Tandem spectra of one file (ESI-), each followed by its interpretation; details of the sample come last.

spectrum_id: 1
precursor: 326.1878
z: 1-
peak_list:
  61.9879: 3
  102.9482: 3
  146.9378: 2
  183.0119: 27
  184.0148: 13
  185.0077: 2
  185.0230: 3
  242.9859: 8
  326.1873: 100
The ion is C18H29O3S-. The selected precursor is its M+1 isotope peak. It comes off at 612 s. CE 35.

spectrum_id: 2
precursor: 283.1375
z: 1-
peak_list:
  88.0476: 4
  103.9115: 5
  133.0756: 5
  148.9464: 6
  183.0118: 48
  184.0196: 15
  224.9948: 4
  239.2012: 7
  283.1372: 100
Ion C15H23O3S-, likely [M-H]- of C15H24O3S; structure open. Class: Benzene and substituted derivatives. A better scan would help confirm this. It comes off at 612 s. CE 35.
Assigned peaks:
283.1372 C15H23O3S- (precursor)
184.0196 C8H8O3S-•
183.0118 C8H7O3S-
Possible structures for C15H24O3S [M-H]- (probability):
4-nonan-2-ylbenzenesulfonic acid, CCCCCCCC(C)c1ccc(S(=O)(=O)O)cc1 (0.09)
4-(4,6-dimethylheptan-2-yl)benzenesulfonic acid, CC(C)CC(C)CC(C)c1ccc(S(=O)(=O)O)cc1 (0.04)
other (0.87)

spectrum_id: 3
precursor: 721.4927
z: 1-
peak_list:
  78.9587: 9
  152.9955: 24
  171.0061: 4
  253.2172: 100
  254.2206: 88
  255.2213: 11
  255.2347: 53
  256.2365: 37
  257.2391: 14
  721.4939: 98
The ion is C38H72O10P-. The selected precursor is its M+2 isotope peak. It comes off at 612 s. CE 35.

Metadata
Organism or sample type: Vibrio cholerae
Acquired on: Thermo Fusion Orbitrap
Study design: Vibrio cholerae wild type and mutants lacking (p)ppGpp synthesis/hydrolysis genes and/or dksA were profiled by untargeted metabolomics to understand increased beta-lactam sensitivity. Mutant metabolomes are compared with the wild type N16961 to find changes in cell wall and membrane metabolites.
This injection: method: rp neg; material: bacterial cells; strain: N16961 background; factor: mutanat; sample source: Bacterial origin
Title: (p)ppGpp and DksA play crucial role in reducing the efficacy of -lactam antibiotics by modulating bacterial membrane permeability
